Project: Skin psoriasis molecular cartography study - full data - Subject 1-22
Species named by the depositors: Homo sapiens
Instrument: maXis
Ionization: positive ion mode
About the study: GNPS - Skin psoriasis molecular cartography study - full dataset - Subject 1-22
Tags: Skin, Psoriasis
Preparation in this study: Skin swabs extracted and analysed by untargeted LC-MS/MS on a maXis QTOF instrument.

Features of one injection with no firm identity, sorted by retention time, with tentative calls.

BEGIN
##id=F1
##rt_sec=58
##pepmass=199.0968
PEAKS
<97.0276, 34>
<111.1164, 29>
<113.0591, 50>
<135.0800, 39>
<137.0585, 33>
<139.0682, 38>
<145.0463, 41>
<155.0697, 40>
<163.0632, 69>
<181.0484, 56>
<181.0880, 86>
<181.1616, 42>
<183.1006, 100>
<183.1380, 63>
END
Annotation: Losses from the precursor: CH2O2 + H2O to 135.0800. Small ions: 111.1164 C8H15+.

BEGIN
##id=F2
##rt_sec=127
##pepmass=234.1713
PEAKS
<130.1254, 5>
<139.0736, 7>
<143.1504, 4>
<157.0870, 4> = C8H13O3+ (loss of C3H11NO)
<173.0078, 3>
<173.0834, 7>
<181.1201, 4>
<199.0979, 5>
<216.1599, 100> = C11H22NO3+ (loss of H2O)
<216.9206, 4>
<217.1059, 24>
<217.1600, 11>
<219.0186, 4>
<234.1723, 19> = C11H24NO4+ precursor
END
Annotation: Ion C11H24NO4+, likely [M+H]+ of C11H23NO4; structure open. A better scan would help confirm this.

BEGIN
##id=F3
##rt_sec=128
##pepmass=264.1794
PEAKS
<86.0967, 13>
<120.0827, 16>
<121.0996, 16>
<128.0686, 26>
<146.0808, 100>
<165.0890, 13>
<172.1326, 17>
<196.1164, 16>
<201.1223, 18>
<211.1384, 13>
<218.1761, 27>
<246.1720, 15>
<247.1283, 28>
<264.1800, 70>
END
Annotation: Tentative composition C12H26NO5+. A better scan would help confirm this.

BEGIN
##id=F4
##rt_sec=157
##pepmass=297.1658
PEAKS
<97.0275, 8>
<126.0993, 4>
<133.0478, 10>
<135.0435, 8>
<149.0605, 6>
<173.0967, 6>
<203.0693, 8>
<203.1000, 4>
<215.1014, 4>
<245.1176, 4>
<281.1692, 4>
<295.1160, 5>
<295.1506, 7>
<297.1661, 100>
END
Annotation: No confident match or formula.

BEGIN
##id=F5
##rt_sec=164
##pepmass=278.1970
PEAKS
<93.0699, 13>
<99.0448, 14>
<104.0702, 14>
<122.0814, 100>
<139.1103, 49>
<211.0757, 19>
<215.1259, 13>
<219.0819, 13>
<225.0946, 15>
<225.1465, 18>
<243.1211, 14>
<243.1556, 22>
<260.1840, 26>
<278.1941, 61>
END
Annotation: Small ions: 122.0814 C4H12NO3+, 104.0702 C4H10NO2+.

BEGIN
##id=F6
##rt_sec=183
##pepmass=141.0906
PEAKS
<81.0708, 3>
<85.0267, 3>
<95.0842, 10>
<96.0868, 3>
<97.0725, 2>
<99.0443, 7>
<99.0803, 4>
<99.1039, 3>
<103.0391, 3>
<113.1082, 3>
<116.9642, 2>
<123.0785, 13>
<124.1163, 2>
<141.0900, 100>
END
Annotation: Ion C8H13O2+, likely [M+H]+ of C8H12O2; structure open.

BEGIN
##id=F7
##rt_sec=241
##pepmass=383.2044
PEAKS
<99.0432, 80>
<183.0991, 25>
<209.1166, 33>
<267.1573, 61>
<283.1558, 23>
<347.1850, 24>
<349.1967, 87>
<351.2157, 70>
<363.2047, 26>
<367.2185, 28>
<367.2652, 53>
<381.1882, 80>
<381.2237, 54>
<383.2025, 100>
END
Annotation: Losses from the precursor: 2 H2O to 347.1850. Candidate ion formulas, none certain: C18H32NaO7+ (score 0.36, explains 72%).

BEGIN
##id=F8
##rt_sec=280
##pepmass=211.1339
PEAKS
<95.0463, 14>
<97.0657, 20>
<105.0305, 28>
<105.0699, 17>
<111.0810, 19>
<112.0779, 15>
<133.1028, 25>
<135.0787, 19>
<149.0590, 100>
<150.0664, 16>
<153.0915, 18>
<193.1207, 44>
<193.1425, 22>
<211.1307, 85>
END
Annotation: Small ions: 111.0810 C7H11O+, 105.0699 C8H9+, 97.0657 C6H9O+.

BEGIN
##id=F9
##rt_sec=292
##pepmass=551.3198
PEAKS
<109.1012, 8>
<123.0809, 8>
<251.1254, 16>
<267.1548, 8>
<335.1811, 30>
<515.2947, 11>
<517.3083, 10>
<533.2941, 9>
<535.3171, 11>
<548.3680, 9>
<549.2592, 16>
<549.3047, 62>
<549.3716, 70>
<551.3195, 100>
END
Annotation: Small ions: 109.1012 C8H13+.

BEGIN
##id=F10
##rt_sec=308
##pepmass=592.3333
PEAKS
<125.0961, 16> = C8H13O+
<189.1138, 18> = C12H15NO+•
<227.1271, 100> = C12H19O4+
<228.1308, 13>
<245.1392, 31> = C12H21O5+
<387.2023, 32> = C19H31O8+
<399.2386, 35> = C21H35O7+ (loss of C7H15NO5)
<415.2321, 21> = C21H35O8+ (loss of C7H15NO4)
<439.2702, 50> = C24H39O7+ (loss of C4H11NO5)
<521.3495, 15>
<539.2873, 14> = C28H43O10+ (loss of 2 H2O + NH3)
<539.3577, 17>
<557.2960, 42> = C28H45O11+ (loss of H2O + NH3)
<558.2975, 11>
END
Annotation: Tentative composition C28H50NO12+.

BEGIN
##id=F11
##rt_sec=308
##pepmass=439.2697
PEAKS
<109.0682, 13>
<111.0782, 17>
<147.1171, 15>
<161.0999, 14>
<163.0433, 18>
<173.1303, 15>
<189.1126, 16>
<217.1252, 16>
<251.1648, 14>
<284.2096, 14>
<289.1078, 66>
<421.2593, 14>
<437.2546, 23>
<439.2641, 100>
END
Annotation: Losses from the precursor: H2O to 421.2593. Small ions: 147.1171 C11H15+.

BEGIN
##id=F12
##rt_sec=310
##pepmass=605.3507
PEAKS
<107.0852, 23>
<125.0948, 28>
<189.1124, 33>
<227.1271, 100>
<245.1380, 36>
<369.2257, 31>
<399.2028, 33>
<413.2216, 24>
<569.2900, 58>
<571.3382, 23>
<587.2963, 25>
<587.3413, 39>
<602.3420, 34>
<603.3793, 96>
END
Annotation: Losses from the precursor: H2O to 587.3413. Small ions: 107.0852 C8H11+.

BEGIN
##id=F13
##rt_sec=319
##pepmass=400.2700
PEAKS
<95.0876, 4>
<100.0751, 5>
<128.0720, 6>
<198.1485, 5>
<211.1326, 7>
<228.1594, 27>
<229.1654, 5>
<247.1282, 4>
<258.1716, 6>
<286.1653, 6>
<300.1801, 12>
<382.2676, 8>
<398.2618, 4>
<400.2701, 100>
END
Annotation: Unassigned.

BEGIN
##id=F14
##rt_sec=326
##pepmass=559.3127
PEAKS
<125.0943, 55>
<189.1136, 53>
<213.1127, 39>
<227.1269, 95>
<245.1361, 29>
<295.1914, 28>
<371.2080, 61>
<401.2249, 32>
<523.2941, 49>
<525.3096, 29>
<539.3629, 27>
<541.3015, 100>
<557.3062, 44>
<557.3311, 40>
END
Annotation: Losses from the precursor: H2O to 541.3015, 2 H2O to 523.2941. Candidate ion formulas, none certain: C32H44N2NaO5+ (score 0.13, explains 73%); C29H43N4O7+ (score 0.12, explains 70%).

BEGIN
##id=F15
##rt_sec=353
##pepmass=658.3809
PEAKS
<137.1325, 14> = C10H17+
<189.1129, 26> = C9H17O4+
<227.1276, 100> = C12H19O4+
<397.2217, 33> = C21H33O7+
<399.2361, 13> = C21H35O7+
<415.2297, 27> = C21H35O8+
<453.2520, 40>
<454.2575, 17>
<623.3459, 44> = C33H51O11+ (loss of H2O + NH3)
<641.3645, 25>
<655.3618, 16>
<655.3970, 17>
<656.4291, 18>
<658.3808, 25> = C33H56NO12+ precursor
END
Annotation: Ion C33H56NO12+, likely [M+NH4]+ of C33H52O12; structure open. A better scan would help confirm this.

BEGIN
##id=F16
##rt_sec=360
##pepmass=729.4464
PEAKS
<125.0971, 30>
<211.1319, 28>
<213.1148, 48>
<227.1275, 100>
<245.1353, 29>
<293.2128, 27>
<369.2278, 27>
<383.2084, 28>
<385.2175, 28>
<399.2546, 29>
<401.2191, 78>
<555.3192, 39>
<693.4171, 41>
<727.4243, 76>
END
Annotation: Small ions: 125.0971 C8H13O+.

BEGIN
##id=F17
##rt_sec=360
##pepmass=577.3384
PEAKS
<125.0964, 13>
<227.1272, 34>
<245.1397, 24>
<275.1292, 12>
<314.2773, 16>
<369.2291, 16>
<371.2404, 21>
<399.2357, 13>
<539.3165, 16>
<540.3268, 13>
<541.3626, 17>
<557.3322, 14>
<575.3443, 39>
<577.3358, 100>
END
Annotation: Losses from the precursor: HF to 557.3322, HCl to 541.3626.

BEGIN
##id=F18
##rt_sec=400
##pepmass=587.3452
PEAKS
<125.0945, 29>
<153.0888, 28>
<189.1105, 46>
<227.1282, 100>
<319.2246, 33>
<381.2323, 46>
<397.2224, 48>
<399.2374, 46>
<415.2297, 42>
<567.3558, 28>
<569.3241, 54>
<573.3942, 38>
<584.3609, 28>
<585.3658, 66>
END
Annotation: Not annotated.

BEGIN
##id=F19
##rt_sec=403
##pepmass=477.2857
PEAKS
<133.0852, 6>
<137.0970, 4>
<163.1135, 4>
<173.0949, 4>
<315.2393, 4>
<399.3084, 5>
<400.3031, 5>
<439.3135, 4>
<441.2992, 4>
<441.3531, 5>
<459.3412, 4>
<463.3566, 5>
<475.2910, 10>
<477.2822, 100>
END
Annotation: Small ions: 137.0970 C9H13O+.

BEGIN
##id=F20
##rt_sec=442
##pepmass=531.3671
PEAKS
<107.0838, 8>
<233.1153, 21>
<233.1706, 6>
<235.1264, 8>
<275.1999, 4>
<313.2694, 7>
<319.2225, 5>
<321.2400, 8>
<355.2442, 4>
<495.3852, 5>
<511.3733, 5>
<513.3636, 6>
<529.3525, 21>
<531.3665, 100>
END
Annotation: Not annotated.

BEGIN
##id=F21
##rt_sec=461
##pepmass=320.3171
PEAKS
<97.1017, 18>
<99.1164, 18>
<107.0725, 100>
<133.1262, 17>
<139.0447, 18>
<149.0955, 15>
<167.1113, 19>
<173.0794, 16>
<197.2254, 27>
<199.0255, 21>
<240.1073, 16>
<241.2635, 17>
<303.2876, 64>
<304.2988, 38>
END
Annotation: Composition C18H42NO3+; not identified further. A better scan would help confirm this.

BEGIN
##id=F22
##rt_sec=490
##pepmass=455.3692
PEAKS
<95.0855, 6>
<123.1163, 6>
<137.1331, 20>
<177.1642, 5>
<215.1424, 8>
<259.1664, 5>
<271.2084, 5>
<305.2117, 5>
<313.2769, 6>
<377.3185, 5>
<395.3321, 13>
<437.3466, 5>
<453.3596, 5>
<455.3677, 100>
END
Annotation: Small ions: 137.1331 C10H17+, 123.1163 C9H15+, 95.0855 C7H11+.

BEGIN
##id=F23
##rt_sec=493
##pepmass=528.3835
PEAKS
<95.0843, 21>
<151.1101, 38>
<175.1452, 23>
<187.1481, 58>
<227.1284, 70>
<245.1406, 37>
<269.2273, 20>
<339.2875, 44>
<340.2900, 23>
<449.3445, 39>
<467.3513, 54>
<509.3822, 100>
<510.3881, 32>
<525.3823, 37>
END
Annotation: No confident match or formula.

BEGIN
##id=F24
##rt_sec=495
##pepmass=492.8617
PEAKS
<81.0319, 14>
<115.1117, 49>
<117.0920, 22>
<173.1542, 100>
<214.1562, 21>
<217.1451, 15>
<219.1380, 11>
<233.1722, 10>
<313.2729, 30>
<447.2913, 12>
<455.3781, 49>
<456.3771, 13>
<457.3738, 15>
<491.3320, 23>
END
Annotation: Small ions: 117.0920 C6H13O2+.

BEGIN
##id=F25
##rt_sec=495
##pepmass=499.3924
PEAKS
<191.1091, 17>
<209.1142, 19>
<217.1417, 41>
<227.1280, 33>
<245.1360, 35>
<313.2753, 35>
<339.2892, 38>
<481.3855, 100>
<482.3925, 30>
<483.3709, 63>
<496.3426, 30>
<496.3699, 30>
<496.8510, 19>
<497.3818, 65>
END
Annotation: No annotation.

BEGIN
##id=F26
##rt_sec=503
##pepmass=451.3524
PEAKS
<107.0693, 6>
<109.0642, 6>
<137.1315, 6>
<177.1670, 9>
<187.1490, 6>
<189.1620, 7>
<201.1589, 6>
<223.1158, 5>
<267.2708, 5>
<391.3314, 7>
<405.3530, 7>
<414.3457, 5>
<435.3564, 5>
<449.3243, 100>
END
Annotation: Tentative composition C29H48NaO2+. This ion alone may not settle the call.

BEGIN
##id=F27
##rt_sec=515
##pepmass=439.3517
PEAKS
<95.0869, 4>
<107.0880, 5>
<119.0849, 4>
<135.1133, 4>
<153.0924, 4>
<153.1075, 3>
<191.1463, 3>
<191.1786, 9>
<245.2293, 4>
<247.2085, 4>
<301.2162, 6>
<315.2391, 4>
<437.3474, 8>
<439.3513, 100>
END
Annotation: Small ions: 119.0849 C9H11+.

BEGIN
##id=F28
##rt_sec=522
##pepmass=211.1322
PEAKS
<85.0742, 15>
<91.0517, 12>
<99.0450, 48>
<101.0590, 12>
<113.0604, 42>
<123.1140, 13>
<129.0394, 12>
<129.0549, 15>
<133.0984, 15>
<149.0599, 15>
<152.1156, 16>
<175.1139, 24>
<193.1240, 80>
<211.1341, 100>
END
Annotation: Ion C12H19O3+, likely [M+H]+ of C12H18O3; structure open.
